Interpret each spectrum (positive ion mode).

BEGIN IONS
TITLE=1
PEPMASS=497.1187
136.0615 999 C5H6N5+
428.0381 272
177.0311 227
348.0664 178
438.1609 157
437.1522 156
293.0998 153
261.1273 134
137.0647 126
335.0839 96
159.0622 83
213.1182 79
142.0829 71
130.0509 69
284.1116 66
187.1064 62
177.0795 58
464.1271 57
END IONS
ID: Best ion formula, uncertain: C18H22N6O9P+. tR 2.5 min.
Candidates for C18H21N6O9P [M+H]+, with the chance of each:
2-Amino-3-hydroxy-4-methylbenzoyl-AMP, Cc1ccc(C(=O)OP(=O)(O)OCC2OC(n3cnc4c(N)ncnc43)C(O)C2O)c(N)c1O (0.40)
Cc1ncc(COP(=O)(O)OC2C(CO)OC(n3cnc4c(N)ncnc43)C2O)c(C=O)c1O (0.03)
other (0.57)

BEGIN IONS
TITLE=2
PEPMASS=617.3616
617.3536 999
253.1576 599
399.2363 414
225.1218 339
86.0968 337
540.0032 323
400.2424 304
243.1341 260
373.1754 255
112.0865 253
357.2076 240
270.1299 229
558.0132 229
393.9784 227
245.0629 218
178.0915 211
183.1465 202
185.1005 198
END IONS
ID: Low-mass fragments fit 112.0865 C5H10N3+, 86.0968 C5H12N+. tR 3.1 min.

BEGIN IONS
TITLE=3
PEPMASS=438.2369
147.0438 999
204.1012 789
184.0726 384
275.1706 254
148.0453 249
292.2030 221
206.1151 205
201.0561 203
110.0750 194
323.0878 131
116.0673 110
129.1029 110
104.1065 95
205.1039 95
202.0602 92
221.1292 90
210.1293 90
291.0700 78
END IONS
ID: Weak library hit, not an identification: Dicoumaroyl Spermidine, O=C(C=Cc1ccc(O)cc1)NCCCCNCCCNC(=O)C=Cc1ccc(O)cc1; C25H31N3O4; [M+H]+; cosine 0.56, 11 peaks. Low-mass fragments fit 104.1065 C5H14NO+. tR 3.6 min.

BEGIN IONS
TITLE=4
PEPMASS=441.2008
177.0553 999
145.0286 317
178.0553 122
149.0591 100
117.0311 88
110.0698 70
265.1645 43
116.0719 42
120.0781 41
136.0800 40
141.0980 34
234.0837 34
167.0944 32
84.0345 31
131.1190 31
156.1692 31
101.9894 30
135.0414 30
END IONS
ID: Best ion formula, uncertain: C24H29N2O6+. A better scan would help confirm this. tR 4.1 min.

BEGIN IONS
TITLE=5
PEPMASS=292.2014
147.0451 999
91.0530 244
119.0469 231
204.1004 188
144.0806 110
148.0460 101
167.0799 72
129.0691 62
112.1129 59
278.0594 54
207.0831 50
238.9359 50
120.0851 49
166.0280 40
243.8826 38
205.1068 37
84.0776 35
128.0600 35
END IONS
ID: Composition C16H26N3O2+; not identified further. Possibly formed in the source. tR 3.7 min.

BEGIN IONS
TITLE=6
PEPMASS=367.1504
146.0593 999 C9H8NO+
188.0700 569 C11H10NO2+
144.0794 324
183.0916 309 C12H11N2+
170.0588 298 C11H8NO+
130.0645 288 C9H8N+
156.0803 277 C11H10N+
118.0675 227
147.0626 175
132.0784 114
160.0741 96
218.0673 96
303.1420 94
129.0680 93
196.0760 91 C13H10NO+
143.0740 87
131.0660 83
184.0680 82
END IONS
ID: Likely 1-beta-D-Glucopyranosyl-L-tryptophan, NC(Cc1cn(C2OC(CO)C(O)C(O)C2O)c2ccccc12)C(=O)O or a close isomer (C17H22N2O7, [M+H]+). Class: Nucleoside and nucleotide analogues. tR 2.2 min.
Candidates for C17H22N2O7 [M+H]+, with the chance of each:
1-beta-D-Glucopyranosyl-L-tryptophan, NC(Cc1cn(C2OC(CO)C(O)C(O)C2O)c2ccccc12)C(=O)O (0.33)
Tryptophan 2-C-mannoside, NC(Cc1c(C2OC(CO)C(O)C(O)C2O)[nH]c2ccccc12)C(=O)O (0.25)
NC(Cc1c[nH]c2ccccc12)C(=O)OC1C(O)OC(CO)C(O)C1O (0.05)
O=C(O)C(Cc1c[nH]c2ccccc12)NC1OC(CO)C(O)C(O)C1O (0.03)
other (0.34)

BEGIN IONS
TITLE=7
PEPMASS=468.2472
177.0544 999 C10H9O3+
147.0443 508 C9H7O2+
204.0988 399
145.0285 266 C9H5O2+
110.0696 237
322.2158 168 C22H28NO+
187.1419 149
296.1330 142
292.2061 139 C21H26N+
84.0795 133
141.1022 130 C7H13N2O+
119.0454 124 C3H7N2O3+
169.0943 112
178.0597 110
451.2158 110
154.0511 106
166.0604 106 C7H8N3O2+
120.0824 99
END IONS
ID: [M+H]+ of C26H33N3O5; a weak lead is COc1cc(C=CC(=O)NCCCCNCCCNC(=O)C=Cc2ccc(O)cc2)ccc1O or something close to it. tR 3.8 min.
Candidates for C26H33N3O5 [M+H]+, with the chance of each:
COc1cc(C=CC(=O)NCCCCNCCCNC(=O)C=Cc2ccc(O)cc2)ccc1O (0.15)
COc1cc(C=CC(=O)NCCCNCCCCNC(=O)C=Cc2ccc(O)cc2)ccc1O (0.05)
COc1cc(C=CC(=O)N(CCCCN)CCCNC(=O)C=Cc2ccc(O)cc2)ccc1O (0.04)
other (0.76)

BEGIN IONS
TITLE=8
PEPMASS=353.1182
142.0321 999 C6H8NOS+
114.0361 397 C5H8NS+
120.0796 385 C8H10N+
97.0104 129 C5H5S+
186.0905 109 C12H12NO+
121.0829 108
144.0318 103
206.0560 100 C11H10O4+•
108.0399 100
110.0745 96
143.0362 93
120.1260 89
166.0870 86
103.0533 84 C8H7+
98.0061 81 C4H4NS+
144.0826 78
149.0601 70 C9H9O2+
176.0851 67
END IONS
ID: Likely formula C16H20N2O5S ([M+H]+, ion C16H21N2O5S+). Class: Carboxylic acids and derivatives. tR 3.8 min.

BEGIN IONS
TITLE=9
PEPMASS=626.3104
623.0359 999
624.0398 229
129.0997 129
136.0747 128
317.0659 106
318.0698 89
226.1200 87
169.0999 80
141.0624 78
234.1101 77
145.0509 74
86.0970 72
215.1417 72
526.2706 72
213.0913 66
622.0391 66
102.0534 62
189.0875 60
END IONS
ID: Best ion formula, uncertain: C29H45N4O11+. What was isolated is the M+1 isotope of that ion. tR 3.8 min.

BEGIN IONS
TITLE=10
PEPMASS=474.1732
345.1294 999 C15H17N6O4+
327.1200 433 C15H15N6O3+ from *C(=O)c1ccc(NCC2CNc3[nH]c(N)nc(=O)c3N2C=O)cc1
302.1265 199
259.1218 173
346.1314 152
284.1112 102 C13H18NO6+
328.1218 93
132.0440 75 C8H6NO+
136.0733 53
185.0906 35
151.0627 35
348.1259 34
147.0776 33
285.1040 31
347.1411 29
345.0583 28
132.0268 28
195.0716 28
END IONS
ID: Likely Folinic acid, Nc1nc(=O)c2c([nH]1)NCC(CNc1ccc(C(=O)NC(CCC(=O)O)C(=O)O)cc1)N2C=O (C20H23N7O7, [M+H]+). Class: Carboxylic acids and derivatives. tR 2.6 min.
Candidates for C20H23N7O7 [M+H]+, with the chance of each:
Folinic acid, Nc1nc(=O)c2c([nH]1)NCC(CNc1ccc(C(=O)NC(CCC(=O)O)C(=O)O)cc1)N2C=O (0.73)
CN1C(=O)c2nc(N)nc(=O)n2CC1CNc1ccc(C(=O)NC(CCC(=O)O)C(=O)O)cc1 (0.05)
10-Formyltetrahydrofolate, Nc1nc2c(c(=O)[nH]1)NC(CN(C=O)c1ccc(C(=O)NC(CCC(=O)O)C(=O)O)cc1)CN2 (0.03)
other (0.19)

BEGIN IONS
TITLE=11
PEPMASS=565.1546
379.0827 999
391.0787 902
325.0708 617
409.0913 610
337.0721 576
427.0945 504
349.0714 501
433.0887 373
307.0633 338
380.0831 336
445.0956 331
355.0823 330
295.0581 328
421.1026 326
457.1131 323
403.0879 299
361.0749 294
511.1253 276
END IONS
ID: Composition C26H29O14+; not identified further. tR 3.3 min.

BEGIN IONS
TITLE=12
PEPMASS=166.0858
103.0536 999 C8H7+ (CH5NO2 lost)
77.0362 263
104.0574 200
120.0810 190 C8H10N+ (CH2O2 lost)
102.0466 116 C8H6+•
91.0524 90
82.0345 68
93.0271 64
92.0571 57
107.0459 56
137.0783 49
END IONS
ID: [M+H]+ of C9H11NO2; a weak lead is Phenylalanine, NC(Cc1ccccc1)C(=O)O or something close to it. A better scan would help confirm this. tR 1.0 min.
Candidates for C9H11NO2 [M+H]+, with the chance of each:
Phenylalanine, NC(Cc1ccccc1)C(=O)O (0.29)
other (0.71)

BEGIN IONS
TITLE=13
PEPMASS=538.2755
230.1391 999 C11H20NO4+
263.1411 321
248.1495 282 C11H22NO5+
212.1279 280 C11H18NO3+
129.0663 195 C5H9N2O2+
454.2320 188 C25H32N3O5+ (CH8O4 lost)
194.1195 167
309.1827 161
231.1446 152
261.1583 137 C15H21N2O2+
120.0836 136
164.1056 136 C10H14NO+
502.2551 135 C26H36N3O7+ (2 H2O lost)
264.1464 134
484.2454 96 C26H34N3O6+ (3 H2O lost)
110.0718 93 C5H8N3+
167.0862 88
126.0533 87
END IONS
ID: Best ion formula, uncertain: C26H40N3O9+. tR 3.6 min.
Candidates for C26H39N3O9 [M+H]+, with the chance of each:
CC(C)CC(NCC(=O)C(O)C(O)C(O)CO)C(=O)N1CCCC1C(=O)NC(Cc1ccccc1)C(=O)O (in silico) (0.12)
other (0.88)

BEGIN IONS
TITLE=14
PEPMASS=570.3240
197.1284 999 C10H17N2O2+
169.1331 697 C9H17N2O+
261.1168 247 C7H15N7O4+•
170.1361 231
129.1010 189 C6H13N2O+
202.0831 134 C8H8N7+
147.0759 133 C5H11N2O3+
202.0549 109 C4H12NO8+
244.0962 106 C14H14NO3+
198.1326 104
325.1743 104 C16H25N2O5+
216.1349 97
101.0737 95
357.1717 89 C10H25N6O8+
199.1117 88 C14H15O+
425.2384 87 C20H33N4O6+
183.1100 83
258.1031 83
END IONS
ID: Likely formula C25H43N7O8 ([M+H]+, ion C25H44N7O8+). Class: Polypeptides. A better scan would help confirm this. tR 2.7 min.

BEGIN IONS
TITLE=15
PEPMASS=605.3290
244.1291 999 C10H18N3O4+
187.1424 283
215.1371 264
147.0768 219 C5H11N2O3+
245.1321 196
136.0765 138
110.0736 130
227.1026 121
129.1019 119 C6H13N2O+
391.1950 118 C19H27N4O5+
217.1321 116 C13H17N2O+
212.1024 106 C9H14N3O3+
226.1172 99 C10H16N3O3+
411.2378 99
130.0509 96
240.1310 88
144.0655 87 C6H10NO3+
305.1783 81
END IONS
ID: Best ion formula, uncertain: C29H45N6O8+. tR 3.5 min.

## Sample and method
Organism or sample type: Mus musculus
MS platform: maXis
Preparation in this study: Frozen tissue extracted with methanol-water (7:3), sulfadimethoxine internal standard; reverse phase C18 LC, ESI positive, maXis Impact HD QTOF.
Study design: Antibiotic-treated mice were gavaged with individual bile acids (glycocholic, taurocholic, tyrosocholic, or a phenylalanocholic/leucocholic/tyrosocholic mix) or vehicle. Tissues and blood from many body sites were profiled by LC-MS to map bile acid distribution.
Health: healthy
Background: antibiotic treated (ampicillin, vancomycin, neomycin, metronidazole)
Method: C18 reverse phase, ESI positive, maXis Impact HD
Treatment: gavage of Glycocholic acid
Material: stomach
Extract: methanol-water (7:3)
Study: Antibiotic Mice All Tissue
Tags: Antibiotics, Bile Acids, Mice tissue
Repository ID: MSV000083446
